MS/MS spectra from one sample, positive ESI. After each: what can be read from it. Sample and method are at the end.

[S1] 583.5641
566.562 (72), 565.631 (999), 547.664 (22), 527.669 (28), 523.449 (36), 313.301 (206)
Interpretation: Ion formula probably C37H75O4+. A better scan would help confirm this. Some main peaks are unassigned, so the spectrum may be mixed. RT = 65.3 min

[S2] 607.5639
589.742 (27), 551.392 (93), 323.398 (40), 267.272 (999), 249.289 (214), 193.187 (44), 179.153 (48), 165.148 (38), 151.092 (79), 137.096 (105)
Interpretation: Composition C39H75O4+; not identified further. A better scan would help confirm this. RT = 65.2 min

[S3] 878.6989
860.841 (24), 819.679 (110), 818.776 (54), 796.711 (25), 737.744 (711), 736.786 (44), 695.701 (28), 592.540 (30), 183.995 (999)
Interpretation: A weak lead: PC O-44:5, C52H96NO7P, [M+H]+. Another ion of the same compound would help confirm this. Confidence 0.67. RT = 64.2 min

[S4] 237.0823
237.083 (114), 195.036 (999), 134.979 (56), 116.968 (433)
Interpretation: Likely calcium adduct ion: CaC8H21O3S+. Confidence 0.93. RT = 65.4 min

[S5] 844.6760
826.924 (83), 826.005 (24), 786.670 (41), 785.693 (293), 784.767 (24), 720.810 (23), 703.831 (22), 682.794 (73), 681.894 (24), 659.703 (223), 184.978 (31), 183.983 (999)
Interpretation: Ion formula probably C48H95NO8P+. A better scan would help confirm this. Some main peaks are unassigned, so the spectrum may be mixed. RT = 65.5 min

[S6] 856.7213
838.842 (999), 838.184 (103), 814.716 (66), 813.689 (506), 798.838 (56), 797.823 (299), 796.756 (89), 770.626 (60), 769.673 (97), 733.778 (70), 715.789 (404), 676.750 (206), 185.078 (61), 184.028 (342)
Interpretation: Ion formula probably C50H98NO9+. A better scan would help confirm this. Some main peaks are unassigned, so the spectrum may be mixed. RT = 64.5 min

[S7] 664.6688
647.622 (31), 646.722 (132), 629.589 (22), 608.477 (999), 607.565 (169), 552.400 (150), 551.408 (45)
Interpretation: Likely inorganic or metal-containing ion. A better scan would help confirm this. Confidence 0.78. RT = 64.3 min

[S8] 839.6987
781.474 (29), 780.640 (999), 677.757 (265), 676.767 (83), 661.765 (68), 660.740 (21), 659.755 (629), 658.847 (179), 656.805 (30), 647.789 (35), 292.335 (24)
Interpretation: Ion formula probably C47H97N2NaO6P+. A better scan would help confirm this. RT = 64.5 min

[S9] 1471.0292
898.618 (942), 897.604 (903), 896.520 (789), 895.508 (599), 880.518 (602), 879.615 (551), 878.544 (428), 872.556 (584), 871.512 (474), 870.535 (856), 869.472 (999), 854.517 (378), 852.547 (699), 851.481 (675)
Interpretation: Ion formula probably C81H150NO17P2+. A better scan would help confirm this. Some main peaks are unassigned, so the spectrum may be mixed. RT = 65.4 min

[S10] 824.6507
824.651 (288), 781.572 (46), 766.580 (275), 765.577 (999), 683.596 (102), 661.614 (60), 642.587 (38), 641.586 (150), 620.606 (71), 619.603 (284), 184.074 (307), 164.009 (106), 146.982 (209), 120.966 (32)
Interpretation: A weak lead: PC O-38:1, C46H92NO7P, [M+Na]+. Confidence 0.58. RT = 64.3 min.
Peak formulas, by exact mass: 146.982 = C2H5NaO4P+ | 164.009 = C2H8NNaO4P+ | 661.614 = C43H81O4+ | 765.577 = C43H83NaO7P+ (loss of C3H9N) | 824.651 = precursor

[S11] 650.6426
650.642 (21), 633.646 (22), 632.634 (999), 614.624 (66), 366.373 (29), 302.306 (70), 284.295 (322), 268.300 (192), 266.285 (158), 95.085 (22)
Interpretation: A weak lead: Cer 42:1;O2, C42H83NO3, [M+H]+. Confidence 0.67. RT = 64.4 min.
Peak formulas, by exact mass: 266.285 = C18H36N+ | 268.300 = C18H38N+ | 284.295 = C18H38NO+ | 302.306 = C18H40NO2+ | 614.624 = C42H80NO+ (loss of 2 H2O) | 632.634 = C42H82NO2+ (loss of H2O) | 650.642 = precursor

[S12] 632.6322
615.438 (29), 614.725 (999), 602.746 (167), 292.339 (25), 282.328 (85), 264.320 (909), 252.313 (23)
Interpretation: Ion formula probably C42H82NO2+. A better scan would help confirm this. Some main peaks are unassigned, so the spectrum may be mixed. RT = 65.6 min

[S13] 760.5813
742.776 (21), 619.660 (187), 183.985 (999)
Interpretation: Composition C42H83NO8P+; not identified further. A better scan would help confirm this. Some main peaks are unassigned, so the spectrum may be mixed. RT = 64.4 min

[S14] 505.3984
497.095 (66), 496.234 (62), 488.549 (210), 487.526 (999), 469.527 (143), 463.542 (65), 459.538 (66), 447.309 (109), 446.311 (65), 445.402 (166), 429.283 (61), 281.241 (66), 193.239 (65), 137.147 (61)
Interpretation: Ion formula probably C30H53N2O4+. A better scan would help confirm this. RT = 64.7 min

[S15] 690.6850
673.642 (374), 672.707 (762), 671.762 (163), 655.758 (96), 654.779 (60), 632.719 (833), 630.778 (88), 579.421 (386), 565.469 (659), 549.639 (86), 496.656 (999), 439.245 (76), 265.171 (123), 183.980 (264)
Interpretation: Likely inorganic or metal-containing ion. Confidence 0.65. RT = 64.2 min

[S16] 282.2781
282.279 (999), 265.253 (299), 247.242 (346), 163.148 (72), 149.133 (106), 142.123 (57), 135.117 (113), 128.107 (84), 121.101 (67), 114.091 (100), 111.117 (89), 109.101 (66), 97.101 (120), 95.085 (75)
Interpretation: A weak lead: FA 18:1 amide, C18H35NO, [M+H]+. Confidence 0.61. RT = 65.1 min.
Peak formulas, by exact mass: 95.085 = C7H11+ | 97.101 = C7H13+ | 109.101 = C8H13+ | 111.117 = C8H15+ | 114.091 = C6H12NO+ | 121.101 = C9H13+ | 128.107 = C7H14NO+ | 135.117 = C10H15+ | 142.123 = C8H16NO+ | 149.133 = C11H17+ | 247.242 = C18H31+ (loss of H2O + NH3) | 265.253 = C18H33O+ (loss of NH3) | 282.279 = precursor

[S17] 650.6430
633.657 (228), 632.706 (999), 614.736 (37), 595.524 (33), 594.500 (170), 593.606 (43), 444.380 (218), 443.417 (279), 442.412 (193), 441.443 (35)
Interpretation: Ion formula probably C42H84NO3+. A better scan would help confirm this. RT = 65.6 min

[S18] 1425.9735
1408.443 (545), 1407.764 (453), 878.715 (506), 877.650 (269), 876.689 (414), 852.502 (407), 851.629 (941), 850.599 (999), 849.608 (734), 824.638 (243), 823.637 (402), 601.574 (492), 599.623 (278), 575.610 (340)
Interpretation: Ion formula probably C79H143O17P2+. Another ion of the same compound would help confirm this. Some main peaks are unassigned, so the spectrum may be mixed. RT = 65.2 min

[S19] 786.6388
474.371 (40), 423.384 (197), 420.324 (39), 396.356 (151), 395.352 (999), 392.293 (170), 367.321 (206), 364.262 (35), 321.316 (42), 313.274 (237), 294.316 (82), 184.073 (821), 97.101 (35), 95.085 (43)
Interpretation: A weak lead: PE O-40:2, C45H88NO7P, [M+H]+. Confidence 0.55. RT = 64.9 min.
Peak formulas, by exact mass: 95.085 = C7H11+ | 184.073 = C5H15NO4P+ | 294.316 = C20H40N+ | 313.274 = C19H37O3+ | 321.316 = C22H41O+ | 367.321 = C23H43O3+ | 392.293 = C20H43NO4P+ | 395.352 = C25H47O3+ | 423.384 = C27H51O3+ | 474.371 = C26H53NO4P+

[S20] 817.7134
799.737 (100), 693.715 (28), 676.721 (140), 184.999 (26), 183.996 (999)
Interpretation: Ion formula probably C47H98N2O6P+. A better scan would help confirm this. RT = 65.3 min

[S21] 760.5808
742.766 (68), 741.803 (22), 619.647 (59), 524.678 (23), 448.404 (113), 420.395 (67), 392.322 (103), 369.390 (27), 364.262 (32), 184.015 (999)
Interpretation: A weak lead: PC 34:1, C42H82NO8P, [M+H]+. A better scan would help confirm this. Confidence 0.62. RT = 65.5 min.
Peak formulas, by exact mass: 184.015 = C7H7NO3P+

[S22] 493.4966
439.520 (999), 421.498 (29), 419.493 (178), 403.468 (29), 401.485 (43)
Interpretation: Ion formula probably C33H65O2+. A better scan would help confirm this. Some main peaks are unassigned, so the spectrum may be mixed. RT = 64.9 min

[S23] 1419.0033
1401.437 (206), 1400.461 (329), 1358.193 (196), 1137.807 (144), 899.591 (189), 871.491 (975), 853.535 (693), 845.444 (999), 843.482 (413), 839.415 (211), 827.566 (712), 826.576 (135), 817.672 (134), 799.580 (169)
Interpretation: Ion formula probably C77H146NO17P2+. A better scan would help confirm this. Some main peaks are unassigned, so the spectrum may be mixed. RT = 65.6 min

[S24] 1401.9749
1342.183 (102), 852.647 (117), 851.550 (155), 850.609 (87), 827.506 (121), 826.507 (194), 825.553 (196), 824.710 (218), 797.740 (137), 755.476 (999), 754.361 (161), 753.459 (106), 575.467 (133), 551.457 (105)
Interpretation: Ion formula probably C77H143O17P2+. Another ion of the same compound would help confirm this. Some main peaks are unassigned, so the spectrum may be mixed. RT = 65.7 min

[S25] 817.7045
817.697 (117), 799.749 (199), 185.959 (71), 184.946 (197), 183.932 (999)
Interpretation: Ion formula probably C47H96N2O6P+. What was isolated is the M+2 isotope of that ion. RT = 64.1 min

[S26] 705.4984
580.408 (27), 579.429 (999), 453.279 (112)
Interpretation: Ion formula probably C45H70O4P+. A better scan would help confirm this. RT = 65.0 min

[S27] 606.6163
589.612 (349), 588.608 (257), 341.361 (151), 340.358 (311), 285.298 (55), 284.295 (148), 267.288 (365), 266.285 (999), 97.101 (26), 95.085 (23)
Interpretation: C40H80NO2+; most likely C40H79NO2 as [M+H]+. No structure assigned. Confidence 0.89. RT = 64.1 min.
Chance of each structure for C40H79NO2 [M+H]+: N-[(E,2S,3R)-3-hydroxyoctadec-4-en-2-yl]docosanamide, CCCCCCCCCCCCCC=CC(O)C(C)NC(=O)CCCCCCCCCCCCCCCCCCCCC: 0.30 | not listed: 0.70
Peak formulas, by exact mass: 266.285 = C18H36N+ | 284.295 = C18H38NO+ | 340.358 = C22H46NO+ | 588.608 = C40H78NO+ (loss of H2O)

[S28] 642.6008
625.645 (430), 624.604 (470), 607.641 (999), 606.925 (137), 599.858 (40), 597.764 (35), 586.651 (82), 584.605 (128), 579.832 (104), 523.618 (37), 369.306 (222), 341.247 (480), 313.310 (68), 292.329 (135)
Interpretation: Ion formula probably C39H80NO5+. RT = 65.2 min

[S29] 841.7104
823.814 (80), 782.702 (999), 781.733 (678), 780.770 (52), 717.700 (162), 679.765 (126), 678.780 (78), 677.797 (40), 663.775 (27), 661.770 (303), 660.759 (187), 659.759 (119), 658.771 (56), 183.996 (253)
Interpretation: Ion formula probably C49H98N2O6P+. A better scan would help confirm this. Confidence 0.52. RT = 64.6 min.
Peak formulas, by exact mass: 717.700 = C43H94N2O3P+

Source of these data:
Organism: Homo sapiens
Acquired on: LTQ Orbitrap Velos
Study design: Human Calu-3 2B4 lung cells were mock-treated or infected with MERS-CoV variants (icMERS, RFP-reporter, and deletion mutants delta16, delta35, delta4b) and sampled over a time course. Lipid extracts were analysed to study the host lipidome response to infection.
Run details: time: 7 hours; method: lipidomics, positive mode; material: Calu-3 2B4 cells; treatment: mock infection
Title: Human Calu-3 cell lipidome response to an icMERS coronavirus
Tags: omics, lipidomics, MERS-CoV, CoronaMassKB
